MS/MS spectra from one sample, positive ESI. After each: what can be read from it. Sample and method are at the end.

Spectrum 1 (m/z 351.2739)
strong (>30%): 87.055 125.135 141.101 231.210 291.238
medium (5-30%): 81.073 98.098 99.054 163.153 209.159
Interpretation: Low-mass fragments fit 98.098 C6H12N+, 87.055 C3H7N2O+. Elutes at 5.4 min.

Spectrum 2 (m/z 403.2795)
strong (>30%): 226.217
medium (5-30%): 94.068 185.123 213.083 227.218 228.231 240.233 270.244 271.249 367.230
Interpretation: Best ion formula, uncertain: C20H39N2O6+. Estimated probability 0.57. Elutes at 4.5 min.
Structure candidates for C20H38N2O6 [M+H]+, most likely first: CCCCCCCCCCCC(=O)NCCN(CCOCC(=O)O)CC(=O)O (0.39); CCCCCCCCCCCC(=O)N(CCO)CCN(CC(=O)O)CC(=O)O (0.04); something else (0.57)
Peaks: 270.244: C16H32NO2+; 240.233: C15H30NO+; 228.231: C14H30NO+; 226.217: C14H28NO+

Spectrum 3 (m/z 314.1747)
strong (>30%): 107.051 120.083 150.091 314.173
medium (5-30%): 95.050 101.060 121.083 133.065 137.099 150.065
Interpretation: Best ion formula, uncertain: C19H24NO3+. Some main peaks are unassigned, so the spectrum may be mixed. Elutes at 2.8 min.

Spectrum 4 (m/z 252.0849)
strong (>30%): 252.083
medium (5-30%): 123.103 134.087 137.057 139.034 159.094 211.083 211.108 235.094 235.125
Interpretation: Best ion formula, uncertain: C10H15NNaO5+. This ion alone may not settle the call. Some main peaks are unassigned, so the spectrum may be mixed. Elutes at 2.5 min.

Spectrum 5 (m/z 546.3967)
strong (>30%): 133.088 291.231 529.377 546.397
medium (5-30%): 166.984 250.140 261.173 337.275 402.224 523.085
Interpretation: Candidate ion formulas, none certain: C29H56NO8+ (score 0.17, explains 73%). Elutes at 6.4 min.

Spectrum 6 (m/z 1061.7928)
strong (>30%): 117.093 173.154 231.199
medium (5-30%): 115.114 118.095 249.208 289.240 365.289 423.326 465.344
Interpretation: Low-mass fragments fit 115.114 C7H15O+. Elutes at 8.4 min.

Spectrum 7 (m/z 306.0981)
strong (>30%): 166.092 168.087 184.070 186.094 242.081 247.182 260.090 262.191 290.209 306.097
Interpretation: Mass differences fit CH2O2 + H2O to 242.081. Elutes at 3.7 min.

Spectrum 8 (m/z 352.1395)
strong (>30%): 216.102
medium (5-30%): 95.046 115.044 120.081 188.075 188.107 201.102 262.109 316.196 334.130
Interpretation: Mass differences fit H2O to 334.130. Elutes at 3.4 min.

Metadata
Source: Homo sapiens
Acquired on: maXis
Preparation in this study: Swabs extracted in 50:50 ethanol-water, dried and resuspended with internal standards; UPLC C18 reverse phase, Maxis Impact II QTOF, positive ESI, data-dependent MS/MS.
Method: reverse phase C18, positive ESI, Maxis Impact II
Material: skin swab, lower back
Time: Week 10
Clinical group: healthy
Title: Lululemon clothes study
